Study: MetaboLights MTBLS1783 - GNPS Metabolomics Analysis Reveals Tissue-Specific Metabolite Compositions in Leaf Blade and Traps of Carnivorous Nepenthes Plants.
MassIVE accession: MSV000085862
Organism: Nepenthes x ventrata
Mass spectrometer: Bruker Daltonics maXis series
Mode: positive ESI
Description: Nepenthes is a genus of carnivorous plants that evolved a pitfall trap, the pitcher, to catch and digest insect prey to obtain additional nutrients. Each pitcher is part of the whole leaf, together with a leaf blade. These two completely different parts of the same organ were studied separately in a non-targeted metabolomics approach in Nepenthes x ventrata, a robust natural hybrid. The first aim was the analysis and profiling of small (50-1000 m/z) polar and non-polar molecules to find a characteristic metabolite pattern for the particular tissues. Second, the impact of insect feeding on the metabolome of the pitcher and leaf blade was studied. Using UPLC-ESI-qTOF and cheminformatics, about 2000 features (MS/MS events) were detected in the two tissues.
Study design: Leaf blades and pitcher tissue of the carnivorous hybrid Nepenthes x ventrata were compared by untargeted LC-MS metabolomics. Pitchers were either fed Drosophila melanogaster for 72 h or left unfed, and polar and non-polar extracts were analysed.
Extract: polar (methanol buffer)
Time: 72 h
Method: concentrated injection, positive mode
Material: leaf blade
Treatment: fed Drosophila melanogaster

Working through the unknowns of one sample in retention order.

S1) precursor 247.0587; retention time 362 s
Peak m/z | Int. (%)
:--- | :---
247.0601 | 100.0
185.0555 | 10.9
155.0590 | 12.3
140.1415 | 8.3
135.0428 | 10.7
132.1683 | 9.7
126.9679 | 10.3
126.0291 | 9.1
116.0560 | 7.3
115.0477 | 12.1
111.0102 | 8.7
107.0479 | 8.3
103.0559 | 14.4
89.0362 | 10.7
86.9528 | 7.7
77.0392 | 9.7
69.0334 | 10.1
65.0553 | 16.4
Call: The ion is C13H11O5+. A better scan would help confirm this.

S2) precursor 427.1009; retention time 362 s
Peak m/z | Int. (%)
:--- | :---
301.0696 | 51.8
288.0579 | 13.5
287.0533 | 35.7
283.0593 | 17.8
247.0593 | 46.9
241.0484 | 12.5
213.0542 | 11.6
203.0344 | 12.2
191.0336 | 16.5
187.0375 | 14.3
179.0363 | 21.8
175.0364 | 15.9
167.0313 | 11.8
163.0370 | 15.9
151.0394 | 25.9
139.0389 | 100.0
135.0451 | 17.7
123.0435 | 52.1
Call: Best ion formula, uncertain: C22H19O9+. Estimated probability 0.86.
Peak formulas, by exact mass: m/z 123.0435 C7H7O2+ | m/z 139.0389 C7H7O3+ | m/z 151.0394 C8H7O3+ | m/z 187.0375 C11H7O3+ | m/z 191.0336 C10H7O4+ | m/z 203.0344 C11H7O4+ | m/z 213.0542 C13H9O3+ | m/z 241.0484 C14H9O4+ | m/z 247.0593 C13H11O5+ | m/z 283.0593 C16H11O5+ | m/z 287.0533 C15H11O6+ | m/z 301.0696 C16H13O6+

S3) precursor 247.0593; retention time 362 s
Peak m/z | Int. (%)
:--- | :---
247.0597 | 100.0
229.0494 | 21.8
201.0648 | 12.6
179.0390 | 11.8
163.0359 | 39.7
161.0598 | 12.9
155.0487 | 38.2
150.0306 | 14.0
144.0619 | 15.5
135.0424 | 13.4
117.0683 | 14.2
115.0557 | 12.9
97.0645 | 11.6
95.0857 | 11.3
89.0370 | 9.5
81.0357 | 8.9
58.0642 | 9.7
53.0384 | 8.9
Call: The ion is C13H11O5+.

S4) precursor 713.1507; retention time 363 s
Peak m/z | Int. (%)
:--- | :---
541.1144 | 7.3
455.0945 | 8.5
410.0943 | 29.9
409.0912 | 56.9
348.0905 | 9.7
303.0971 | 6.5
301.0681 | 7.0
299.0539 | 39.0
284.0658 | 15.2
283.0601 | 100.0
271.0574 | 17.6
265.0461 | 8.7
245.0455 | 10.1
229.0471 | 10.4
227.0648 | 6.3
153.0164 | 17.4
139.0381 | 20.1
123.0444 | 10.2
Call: Likely formula C37H28O15 ([M+H]+, ion C37H29O15+). Estimated probability 0.85.
Peak formulas, by exact mass: m/z 123.0444 C7H7O2+ | m/z 139.0381 C7H7O3+ | m/z 283.0601 C16H11O5+ | m/z 299.0539 C16H11O6+ | m/z 409.0912 C22H17O8+ | m/z 455.0945 C23H19O10+

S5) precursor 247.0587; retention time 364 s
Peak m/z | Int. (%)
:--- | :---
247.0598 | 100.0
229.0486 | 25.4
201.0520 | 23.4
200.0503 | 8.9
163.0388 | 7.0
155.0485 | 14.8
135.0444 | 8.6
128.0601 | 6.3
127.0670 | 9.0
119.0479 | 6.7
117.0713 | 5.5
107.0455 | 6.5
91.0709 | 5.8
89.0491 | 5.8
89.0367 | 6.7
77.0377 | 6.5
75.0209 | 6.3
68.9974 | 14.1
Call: Tentatively hispidin, O=c1cc(O)cc(C=Cc2ccc(O)c(O)c2)o1 (C13H10O5, [M+H]+).

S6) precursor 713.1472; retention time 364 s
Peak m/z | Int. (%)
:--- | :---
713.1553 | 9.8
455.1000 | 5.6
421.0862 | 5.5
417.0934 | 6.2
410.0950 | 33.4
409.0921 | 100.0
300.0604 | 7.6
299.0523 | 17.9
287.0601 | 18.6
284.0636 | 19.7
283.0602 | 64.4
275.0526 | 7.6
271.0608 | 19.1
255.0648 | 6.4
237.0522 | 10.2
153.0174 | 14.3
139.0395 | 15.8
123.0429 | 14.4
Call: Likely formula C37H28O15 ([M+H]+, ion C37H29O15+). Estimated probability 0.88.
Peak formulas, by exact mass: m/z 123.0429 C7H7O2+ | m/z 139.0395 C7H7O3+ | m/z 153.0174 C7H5O4+ | m/z 255.0648 C15H11O4+ | m/z 271.0608 C15H11O5+ | m/z 283.0602 C16H11O5+ | m/z 409.0921 C22H17O8+ | m/z 713.1553 C37H29O15+ precursor

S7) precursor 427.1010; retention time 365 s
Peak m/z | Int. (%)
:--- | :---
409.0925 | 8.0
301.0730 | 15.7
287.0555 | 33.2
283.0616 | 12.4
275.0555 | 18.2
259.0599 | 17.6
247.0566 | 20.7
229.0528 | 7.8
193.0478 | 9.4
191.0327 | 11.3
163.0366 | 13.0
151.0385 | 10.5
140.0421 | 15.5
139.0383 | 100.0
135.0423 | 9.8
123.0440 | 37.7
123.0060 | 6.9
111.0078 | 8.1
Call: Likely formula C22H18O9 ([M+H]+, ion C22H19O9+). Estimated probability 0.89.
Peak formulas, by exact mass: m/z 111.0078 C5H3O3+ | m/z 123.0440 C7H7O2+ | m/z 139.0383 C7H7O3+ | m/z 151.0385 C8H7O3+ | m/z 191.0327 C10H7O4+ | m/z 259.0599 C14H11O5+ | m/z 275.0555 C14H11O6+ | m/z 287.0555 C15H11O6+ | m/z 409.0925 C22H17O8+ loss of H2O

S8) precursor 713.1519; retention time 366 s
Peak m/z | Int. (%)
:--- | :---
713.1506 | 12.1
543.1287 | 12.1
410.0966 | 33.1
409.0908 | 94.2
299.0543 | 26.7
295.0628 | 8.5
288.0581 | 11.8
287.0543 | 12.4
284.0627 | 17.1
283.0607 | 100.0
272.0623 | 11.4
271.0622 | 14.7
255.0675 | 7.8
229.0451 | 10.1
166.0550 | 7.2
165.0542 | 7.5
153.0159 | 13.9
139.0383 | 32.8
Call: Likely formula C37H28O15 ([M+H]+, ion C37H29O15+). Estimated probability 0.87.
Peak formulas, by exact mass: m/z 139.0383 C7H7O3+ | m/z 165.0542 C9H9O3+ | m/z 283.0607 C16H11O5+ | m/z 287.0543 C15H11O6+ | m/z 299.0543 C16H11O6+ | m/z 409.0908 C22H17O8+ | m/z 543.1287 C30H23O10+ | m/z 713.1506 C37H29O15+ precursor

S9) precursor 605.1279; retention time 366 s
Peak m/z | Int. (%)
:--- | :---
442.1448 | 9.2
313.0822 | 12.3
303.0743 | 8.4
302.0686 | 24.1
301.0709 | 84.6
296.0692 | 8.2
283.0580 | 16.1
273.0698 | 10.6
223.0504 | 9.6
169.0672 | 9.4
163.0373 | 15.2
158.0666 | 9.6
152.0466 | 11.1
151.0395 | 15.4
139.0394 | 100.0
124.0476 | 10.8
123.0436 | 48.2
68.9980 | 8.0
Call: Likely formula C31H24O13 ([M+H]+, ion C31H25O13+). A better scan would help confirm this. Estimated probability 0.75.
Peak formulas, by exact mass: m/z 123.0436 C7H7O2+ | m/z 139.0394 C7H7O3+ | m/z 151.0395 C8H7O3+ | m/z 152.0466 C8H8O3+• | m/z 283.0580 C16H11O5+ | m/z 301.0709 C16H13O6+

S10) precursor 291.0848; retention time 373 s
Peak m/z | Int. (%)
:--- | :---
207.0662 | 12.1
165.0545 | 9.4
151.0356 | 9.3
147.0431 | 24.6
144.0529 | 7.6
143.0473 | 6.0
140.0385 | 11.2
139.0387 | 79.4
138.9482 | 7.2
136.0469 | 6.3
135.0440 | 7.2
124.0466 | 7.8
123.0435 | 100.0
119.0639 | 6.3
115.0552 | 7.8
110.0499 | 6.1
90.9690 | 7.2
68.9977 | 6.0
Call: [M+H]+ of C15H14O6; a weak lead is epicatechin, Oc1cc(O)c2c(c1)OC(c1ccc(O)c(O)c1)C(O)C2 or something close to it. A better scan would help confirm this. Estimated probability 0.52.
Candidates for C15H14O6 [M+H]+, with the chance of each: epicatechin, Oc1cc(O)c2c(c1)OC(c1ccc(O)c(O)c1)C(O)C2, p=0.47 | O=C1C=CC(C2Oc3cc(O)cc(O)c3CC2O)CC1=O, p=0.06 | other, p=0.47
Peak formulas, by exact mass: m/z 68.9977 C3HO2+ | m/z 123.0435 C7H7O2+ | m/z 135.0440 C8H7O2+ | m/z 139.0387 C7H7O3+ | m/z 147.0431 C9H7O2+ | m/z 165.0545 C9H9O3+

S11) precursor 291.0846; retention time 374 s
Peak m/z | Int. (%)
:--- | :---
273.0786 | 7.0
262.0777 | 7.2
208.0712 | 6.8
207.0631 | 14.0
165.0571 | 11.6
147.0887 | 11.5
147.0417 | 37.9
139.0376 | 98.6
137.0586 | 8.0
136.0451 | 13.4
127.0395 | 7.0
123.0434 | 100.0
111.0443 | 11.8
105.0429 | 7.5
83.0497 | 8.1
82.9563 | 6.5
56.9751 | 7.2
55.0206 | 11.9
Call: The ion is C15H15O6+. A better scan would help confirm this.

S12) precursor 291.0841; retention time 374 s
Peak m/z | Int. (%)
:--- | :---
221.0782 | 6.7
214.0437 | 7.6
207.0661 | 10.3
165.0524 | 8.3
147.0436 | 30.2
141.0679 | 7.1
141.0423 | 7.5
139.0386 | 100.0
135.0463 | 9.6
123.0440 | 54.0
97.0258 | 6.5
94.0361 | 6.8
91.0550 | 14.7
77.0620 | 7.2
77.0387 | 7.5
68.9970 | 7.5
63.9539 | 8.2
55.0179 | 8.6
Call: [M+H]+ of C15H14O6; a weak lead is epicatechin, Oc1cc(O)c2c(c1)OC(c1ccc(O)c(O)c1)C(O)C2 or something close to it. Likely class: Flavonoids. Estimated probability 0.68.
Candidates for C15H14O6 [M+H]+, with the chance of each: epicatechin, Oc1cc(O)c2c(c1)OC(c1ccc(O)c(O)c1)C(O)C2, p=0.35 | 3`,4,4`,5,7-Pentahydroxyflavan, Oc1cc(O)c2c(c1)OC(c1ccc(O)c(O)c1)CC2O, p=0.06 | other, p=0.59
Peak formulas, by exact mass: m/z 55.0179 C3H3O+ | m/z 68.9970 C3HO2+ | m/z 77.0387 C6H5+ | m/z 91.0550 C7H7+ | m/z 123.0440 C7H7O2+ | m/z 139.0386 C7H7O3+ | m/z 147.0436 C9H7O2+

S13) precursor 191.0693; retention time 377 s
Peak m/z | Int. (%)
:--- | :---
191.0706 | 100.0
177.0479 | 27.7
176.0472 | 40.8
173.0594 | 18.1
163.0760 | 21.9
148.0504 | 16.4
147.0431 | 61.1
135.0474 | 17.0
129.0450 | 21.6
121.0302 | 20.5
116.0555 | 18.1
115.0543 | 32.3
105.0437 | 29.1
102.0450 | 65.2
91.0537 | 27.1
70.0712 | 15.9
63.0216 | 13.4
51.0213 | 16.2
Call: Best ion formula, uncertain: C11H11O3+.

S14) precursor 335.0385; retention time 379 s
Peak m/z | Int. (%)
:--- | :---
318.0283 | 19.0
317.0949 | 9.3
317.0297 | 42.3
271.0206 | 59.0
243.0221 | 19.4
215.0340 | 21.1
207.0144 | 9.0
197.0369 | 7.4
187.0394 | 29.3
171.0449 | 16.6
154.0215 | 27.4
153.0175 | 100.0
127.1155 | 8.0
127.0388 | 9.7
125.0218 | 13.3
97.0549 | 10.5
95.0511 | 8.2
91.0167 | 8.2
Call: Likely formula C15H10O9 ([M+H]+, ion C15H11O9+). A better scan would help confirm this. Estimated probability 0.73.
Peak formulas, by exact mass: m/z 153.0175 C7H5O4+ | m/z 187.0394 C11H7O3+ | m/z 215.0340 C12H7O4+ | m/z 317.0297 C15H9O8+ loss of H2O

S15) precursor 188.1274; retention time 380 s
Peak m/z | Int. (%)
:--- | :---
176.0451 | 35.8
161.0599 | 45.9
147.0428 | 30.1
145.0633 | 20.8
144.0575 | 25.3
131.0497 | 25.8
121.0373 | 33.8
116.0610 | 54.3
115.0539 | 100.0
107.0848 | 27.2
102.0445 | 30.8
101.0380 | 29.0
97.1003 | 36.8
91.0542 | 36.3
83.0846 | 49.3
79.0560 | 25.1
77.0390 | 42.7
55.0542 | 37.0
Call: The ion is C9H18NO3+. Some main peaks are unassigned, so the spectrum may be mixed.

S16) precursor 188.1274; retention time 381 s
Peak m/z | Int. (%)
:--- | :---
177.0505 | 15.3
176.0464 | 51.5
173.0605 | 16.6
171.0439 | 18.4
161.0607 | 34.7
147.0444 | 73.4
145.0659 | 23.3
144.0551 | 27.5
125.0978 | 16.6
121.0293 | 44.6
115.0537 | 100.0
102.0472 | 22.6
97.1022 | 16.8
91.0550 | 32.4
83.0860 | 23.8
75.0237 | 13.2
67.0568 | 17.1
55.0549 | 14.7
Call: Best ion formula, uncertain: C9H18NO3+. Some main peaks are unassigned, so the spectrum may be mixed.

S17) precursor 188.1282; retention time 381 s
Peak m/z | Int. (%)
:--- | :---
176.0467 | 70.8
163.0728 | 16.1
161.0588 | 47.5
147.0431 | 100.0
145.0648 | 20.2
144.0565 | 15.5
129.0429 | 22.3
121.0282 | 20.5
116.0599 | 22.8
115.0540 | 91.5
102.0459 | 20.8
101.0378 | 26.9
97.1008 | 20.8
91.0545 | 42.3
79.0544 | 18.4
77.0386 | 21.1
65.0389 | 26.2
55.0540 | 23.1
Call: Best ion formula, uncertain: C9H18NO3+. Some main peaks are unassigned, so the spectrum may be mixed.

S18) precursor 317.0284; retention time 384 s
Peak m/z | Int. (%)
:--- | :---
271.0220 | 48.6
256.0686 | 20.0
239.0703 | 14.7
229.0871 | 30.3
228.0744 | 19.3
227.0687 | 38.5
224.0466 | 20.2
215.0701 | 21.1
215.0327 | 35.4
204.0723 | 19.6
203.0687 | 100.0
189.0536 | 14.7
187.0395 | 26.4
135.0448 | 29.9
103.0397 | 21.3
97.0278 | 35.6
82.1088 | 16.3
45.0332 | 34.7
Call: Best ion formula, uncertain: C15H9O8+. Some main peaks are unassigned, so the spectrum may be mixed.

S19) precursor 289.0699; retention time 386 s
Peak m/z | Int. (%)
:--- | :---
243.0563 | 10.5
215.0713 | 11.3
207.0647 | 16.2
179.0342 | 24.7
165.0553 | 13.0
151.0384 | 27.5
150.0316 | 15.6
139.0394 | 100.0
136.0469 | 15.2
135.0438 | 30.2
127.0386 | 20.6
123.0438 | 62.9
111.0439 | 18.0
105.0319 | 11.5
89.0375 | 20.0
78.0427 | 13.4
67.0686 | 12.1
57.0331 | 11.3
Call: Likely formula C15H12O6 ([M+H]+, ion C15H13O6+). Estimated probability 0.74.
Candidates, with the chance of each: Oc1ccc2c(c1)OC1c3cc(O)c(O)cc3OC2C1O as [M+H]+, p=0.04 | Oc1ccc2c(c1)OC1c3c(O)cc(O)cc3OC2C1O as [M+H]+, p=0.04 | Epigallocatechin, Oc1cc(O)c2c(c1)OC(c1cc(O)c(O)c(O)c1)C(O)C2 as [M+H-H2O]+, p=0.03 | O=C1c2cc(O)cc(O)c2OCC1c1ccc(O)c(O)c1 as [M+H]+, p=0.03 | other, p=0.86
Peak formulas, by exact mass: m/z 57.0331 C3H5O+ | m/z 89.0375 C7H5+ | m/z 111.0439 C6H7O2+ | m/z 123.0438 C7H7O2+ | m/z 127.0386 C6H7O3+ | m/z 135.0438 C8H7O2+ | m/z 139.0394 C7H7O3+ | m/z 150.0316 C8H6O3+• | m/z 151.0384 C8H7O3+ | m/z 179.0342 C9H7O4+ | m/z 207.0647 C11H11O4+ loss of C4H2O2

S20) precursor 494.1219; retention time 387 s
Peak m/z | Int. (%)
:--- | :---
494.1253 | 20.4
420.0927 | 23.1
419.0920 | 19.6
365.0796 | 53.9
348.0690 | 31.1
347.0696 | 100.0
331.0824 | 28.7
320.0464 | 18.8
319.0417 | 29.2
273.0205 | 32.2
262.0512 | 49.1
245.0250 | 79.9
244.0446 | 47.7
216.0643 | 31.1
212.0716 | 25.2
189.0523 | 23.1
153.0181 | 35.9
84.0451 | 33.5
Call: Likely formula C21H23N3O9S ([M+H]+, ion C21H24N3O9S+). Likely class: Carboxylic acids and derivatives. A better scan would help confirm this. Estimated probability 0.76.
Candidates for C21H23N3O9S [M+H]+, with the chance of each: CC1=C(SCC(NC(=O)CCC(N)C(=O)O)C(=O)NCC(=O)O)C(=O)c2c(O)cccc2C1=O, p=0.36 | other, p=0.64
Peak formulas, by exact mass: m/z 84.0451 C4H6NO+ | m/z 153.0181 C7H5O4+ | m/z 189.0523 C9H7N3O2+• | m/z 244.0446 C9H10NO7+ | m/z 262.0512 C13H12NO3S+ | m/z 273.0205 C14H9O4S+ | m/z 319.0417 C19H11O3S+ | m/z 320.0464 C14H12N2O5S+• | m/z 347.0696 C16H15N2O5S+ | m/z 365.0796 C16H17N2O6S+ | m/z 419.0920 C19H19N2O7S+ loss of C2H5NO2 | m/z 494.1253 C21H24N3O9S+ precursor

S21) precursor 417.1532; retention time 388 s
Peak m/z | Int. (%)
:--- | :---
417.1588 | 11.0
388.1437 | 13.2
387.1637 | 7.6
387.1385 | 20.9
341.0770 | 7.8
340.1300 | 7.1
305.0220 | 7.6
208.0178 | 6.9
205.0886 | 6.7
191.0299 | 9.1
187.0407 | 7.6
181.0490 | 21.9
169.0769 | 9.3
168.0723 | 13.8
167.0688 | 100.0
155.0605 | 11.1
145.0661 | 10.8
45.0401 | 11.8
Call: The ion is C22H25O8+. A better scan would help confirm this.

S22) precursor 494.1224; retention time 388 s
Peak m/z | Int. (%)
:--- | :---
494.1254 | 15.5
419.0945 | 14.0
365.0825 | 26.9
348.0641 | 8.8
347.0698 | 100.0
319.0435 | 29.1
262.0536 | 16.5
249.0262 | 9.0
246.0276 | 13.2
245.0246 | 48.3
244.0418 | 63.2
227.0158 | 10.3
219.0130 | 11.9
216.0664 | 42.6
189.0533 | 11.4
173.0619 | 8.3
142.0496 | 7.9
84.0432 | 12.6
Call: Likely formula C21H23N3O9S ([M+H]+, ion C21H24N3O9S+). Likely class: Carboxylic acids and derivatives. Estimated probability 0.77.
Candidates for C21H23N3O9S [M+H]+, with the chance of each: CC1=C(SCC(NC(=O)CCC(N)C(=O)O)C(=O)NCC(=O)O)C(=O)c2c(O)cccc2C1=O, p=0.50 | other, p=0.50
Peak formulas, by exact mass: m/z 142.0496 C6H8NO3+ | m/z 173.0619 C8H13O2S+ | m/z 189.0533 C11H9O3+ | m/z 219.0130 C7H7O8+ | m/z 227.0158 C13H7O2S+ | m/z 249.0262 C5H13O9S+ | m/z 262.0536 C13H12NO3S+ | m/z 347.0698 C16H15N2O5S+ | m/z 348.0641 C15H14N3O5S+ | m/z 419.0945 C18H17N3O9+• | m/z 494.1254 C21H24N3O9S+ precursor

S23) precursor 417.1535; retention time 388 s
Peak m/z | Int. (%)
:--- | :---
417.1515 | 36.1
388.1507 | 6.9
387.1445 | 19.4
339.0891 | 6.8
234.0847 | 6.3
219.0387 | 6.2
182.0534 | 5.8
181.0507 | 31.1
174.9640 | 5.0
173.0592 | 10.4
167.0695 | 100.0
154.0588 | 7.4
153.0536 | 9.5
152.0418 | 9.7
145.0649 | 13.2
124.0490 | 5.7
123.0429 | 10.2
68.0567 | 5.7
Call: Best ion formula, uncertain: C22H25O8+. Estimated probability 0.59.
Peak formulas, by exact mass: m/z 123.0429 C7H7O2+ | m/z 145.0649 C10H9O+ | m/z 153.0536 C8H9O3+ | m/z 167.0695 C9H11O3+ | m/z 173.0592 C11H9O2+ | m/z 387.1445 C21H23O7+ loss of CH2O | m/z 417.1515 C22H25O8+ precursor

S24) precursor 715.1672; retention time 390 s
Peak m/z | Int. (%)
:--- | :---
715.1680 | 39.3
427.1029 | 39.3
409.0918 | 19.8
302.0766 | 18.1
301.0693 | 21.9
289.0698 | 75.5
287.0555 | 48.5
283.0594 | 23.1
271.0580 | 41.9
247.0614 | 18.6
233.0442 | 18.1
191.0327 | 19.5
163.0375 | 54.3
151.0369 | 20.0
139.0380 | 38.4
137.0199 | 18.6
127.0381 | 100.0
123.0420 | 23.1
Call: Best ion formula, uncertain: C37H31O15+. Estimated probability 0.63.
Peak formulas, by exact mass: m/z 127.0381 C6H7O3+ | m/z 139.0380 C7H7O3+ | m/z 191.0327 C10H7O4+ | m/z 233.0442 C12H9O5+ | m/z 271.0580 C15H11O5+ | m/z 283.0594 C16H11O5+ | m/z 287.0555 C15H11O6+ | m/z 289.0698 C15H13O6+ | m/z 301.0693 C16H13O6+ | m/z 302.0766 C16H14O6+• | m/z 409.0918 C22H17O8+ | m/z 427.1029 C22H19O9+ | m/z 715.1680 C37H31O15+ precursor

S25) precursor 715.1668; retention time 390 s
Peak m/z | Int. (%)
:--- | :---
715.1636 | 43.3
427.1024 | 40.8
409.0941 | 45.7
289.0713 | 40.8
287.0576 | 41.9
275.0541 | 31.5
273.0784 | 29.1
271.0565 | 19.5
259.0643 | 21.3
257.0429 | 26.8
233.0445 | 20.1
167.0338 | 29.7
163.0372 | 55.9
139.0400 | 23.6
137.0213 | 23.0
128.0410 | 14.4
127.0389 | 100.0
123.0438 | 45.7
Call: Best ion formula, uncertain: C37H31O15+. Estimated probability 0.63.
Peak formulas, by exact mass: m/z 123.0438 C7H7O2+ | m/z 127.0389 C6H7O3+ | m/z 167.0338 C8H7O4+ | m/z 233.0445 C12H9O5+ | m/z 257.0429 C14H9O5+ | m/z 259.0643 C7H15O10+ | m/z 275.0541 C14H11O6+ | m/z 289.0713 C15H13O6+ | m/z 427.1024 C22H19O9+ | m/z 715.1636 C37H31O15+ precursor
